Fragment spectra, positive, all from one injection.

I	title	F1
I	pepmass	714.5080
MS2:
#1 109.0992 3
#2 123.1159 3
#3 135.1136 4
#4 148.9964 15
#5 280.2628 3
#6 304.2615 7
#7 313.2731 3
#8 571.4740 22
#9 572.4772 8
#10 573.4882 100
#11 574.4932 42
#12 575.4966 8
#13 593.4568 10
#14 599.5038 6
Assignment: Ion formula probably C39H73NO8P+. A better scan would help confirm this. RT 13.2 min.

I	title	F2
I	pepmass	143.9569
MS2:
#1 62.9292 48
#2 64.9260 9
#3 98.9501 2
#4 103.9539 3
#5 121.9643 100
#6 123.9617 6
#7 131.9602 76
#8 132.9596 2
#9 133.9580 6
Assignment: Reads as inorganic or metal-containing ion. Confidence 0.80. RT 11.8 min.

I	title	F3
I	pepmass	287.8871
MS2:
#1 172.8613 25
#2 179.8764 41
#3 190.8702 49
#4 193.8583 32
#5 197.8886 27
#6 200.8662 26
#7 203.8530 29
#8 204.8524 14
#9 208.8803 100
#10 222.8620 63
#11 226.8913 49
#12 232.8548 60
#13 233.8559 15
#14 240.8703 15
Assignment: Reads as inorganic or metal-containing ion. Confidence 0.80. RT 13.3 min.

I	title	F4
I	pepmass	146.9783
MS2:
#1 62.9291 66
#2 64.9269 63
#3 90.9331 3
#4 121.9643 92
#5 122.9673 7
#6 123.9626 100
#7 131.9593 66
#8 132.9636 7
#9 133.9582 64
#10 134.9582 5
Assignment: Reads as inorganic or metal-containing ion. Confidence 0.80. RT 11.6 min.

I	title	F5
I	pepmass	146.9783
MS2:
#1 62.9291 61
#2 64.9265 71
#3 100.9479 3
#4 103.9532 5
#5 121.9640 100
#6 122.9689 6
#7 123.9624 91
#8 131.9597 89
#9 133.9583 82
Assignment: Reads as inorganic or metal-containing ion. Confidence 0.80. RT 12.1 min.

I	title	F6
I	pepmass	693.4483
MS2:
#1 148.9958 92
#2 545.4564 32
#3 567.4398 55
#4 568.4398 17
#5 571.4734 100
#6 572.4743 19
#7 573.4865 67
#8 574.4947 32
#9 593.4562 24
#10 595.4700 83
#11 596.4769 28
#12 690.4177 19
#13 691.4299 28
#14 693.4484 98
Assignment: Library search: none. Formula: undetermined. Mass differences fit H3PO4 to 595.4700. RT 13.0 min.

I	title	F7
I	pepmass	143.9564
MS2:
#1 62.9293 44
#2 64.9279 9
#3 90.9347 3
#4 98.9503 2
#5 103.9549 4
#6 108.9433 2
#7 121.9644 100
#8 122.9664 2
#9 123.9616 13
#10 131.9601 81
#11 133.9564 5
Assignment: Reads as inorganic or metal-containing ion. Confidence 0.80. RT 12.4 min.

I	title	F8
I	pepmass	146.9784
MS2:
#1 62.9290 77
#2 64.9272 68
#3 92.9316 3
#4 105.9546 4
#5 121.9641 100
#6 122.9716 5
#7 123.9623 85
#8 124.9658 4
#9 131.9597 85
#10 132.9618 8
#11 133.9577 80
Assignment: Reads as inorganic or metal-containing ion. Confidence 0.80. RT 12.7 min.

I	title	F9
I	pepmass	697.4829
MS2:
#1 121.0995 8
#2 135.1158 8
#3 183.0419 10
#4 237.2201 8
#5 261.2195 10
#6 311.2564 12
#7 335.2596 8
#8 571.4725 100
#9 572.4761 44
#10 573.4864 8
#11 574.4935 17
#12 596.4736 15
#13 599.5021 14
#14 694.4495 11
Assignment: The ion is C39H70O8P+. RT 13.1 min.

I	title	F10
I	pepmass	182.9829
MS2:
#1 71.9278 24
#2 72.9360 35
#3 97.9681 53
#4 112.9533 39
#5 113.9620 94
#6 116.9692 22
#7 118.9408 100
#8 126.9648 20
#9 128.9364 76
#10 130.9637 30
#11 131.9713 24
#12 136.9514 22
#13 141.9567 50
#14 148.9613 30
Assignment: Reads as inorganic or metal-containing ion. Confidence 0.80. RT 13.3 min.

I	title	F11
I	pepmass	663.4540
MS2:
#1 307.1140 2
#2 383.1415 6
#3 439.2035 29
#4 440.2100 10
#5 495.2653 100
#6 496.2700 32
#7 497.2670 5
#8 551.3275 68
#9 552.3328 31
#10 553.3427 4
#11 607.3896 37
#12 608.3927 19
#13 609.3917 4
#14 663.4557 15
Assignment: [M+H]+ of C42H63O4P, probably Tris(2,4-di-tert-butylphenyl)phosphate, CC(C)(C)c1ccc(OP(=O)(Oc2ccc(C(C)(C)C)cc2C(C)(C)C)Oc2ccc(C(C)(C)C)cc2C(C)(C)C)c(C(C)(C)C)c1. RT 11.8 min.

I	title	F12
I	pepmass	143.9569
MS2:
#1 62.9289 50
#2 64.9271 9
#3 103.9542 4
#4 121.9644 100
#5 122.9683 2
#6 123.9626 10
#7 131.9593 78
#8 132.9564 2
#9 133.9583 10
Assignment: Reads as inorganic or metal-containing ion. Confidence 0.80. RT 12.9 min.

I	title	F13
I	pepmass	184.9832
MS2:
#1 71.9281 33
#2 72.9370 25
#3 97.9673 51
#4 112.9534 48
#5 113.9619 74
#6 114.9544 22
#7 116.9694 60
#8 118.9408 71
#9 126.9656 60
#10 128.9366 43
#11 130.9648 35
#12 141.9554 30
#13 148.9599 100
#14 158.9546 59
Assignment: Reads as inorganic or metal-containing ion. A better scan would help confirm this. Confidence 0.78. RT 13.3 min.

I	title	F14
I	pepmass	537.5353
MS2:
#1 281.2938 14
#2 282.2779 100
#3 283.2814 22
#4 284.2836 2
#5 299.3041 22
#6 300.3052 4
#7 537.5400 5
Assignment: Tentatively N-[2-(hexadecanoylamino)ethyl]hexadecanamide, CCCCCCCCCCCCCCCC(=O)NCCNC(=O)CCCCCCCCCCCCCCC or a related isomer (C34H68N2O2, [M+H]+). Class: Fatty Acyls. Confidence 0.68. RT 12.0 min.
Candidates for C34H68N2O2 [M+H]+, with the chance of each: N-[2-(hexadecanoylamino)ethyl]hexadecanamide, CCCCCCCCCCCCCCCC(=O)NCCNC(=O)CCCCCCCCCCCCCCC: 68%; not listed: 32%
Peak assignments: 281.2938 C18H37N2+; 282.2779 C18H36NO+; 299.3041 C18H39N2O+

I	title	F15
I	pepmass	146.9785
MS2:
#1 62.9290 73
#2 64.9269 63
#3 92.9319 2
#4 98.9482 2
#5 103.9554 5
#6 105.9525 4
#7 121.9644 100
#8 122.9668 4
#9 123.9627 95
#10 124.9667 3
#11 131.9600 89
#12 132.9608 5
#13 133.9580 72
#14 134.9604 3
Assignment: Reads as inorganic or metal-containing ion. Confidence 0.80. RT 13.1 min.

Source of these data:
Source given for the study: food metagenome
Instrument: maXis
Food category: food_source_plant
Material: Cantaloupe_muskmelon_raw
Method: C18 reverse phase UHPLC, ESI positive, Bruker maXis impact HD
Extract: ethanol-water (19:1)
Setting: solid material, frozen
Study: GFOP - Food - Beverage - Data set 1
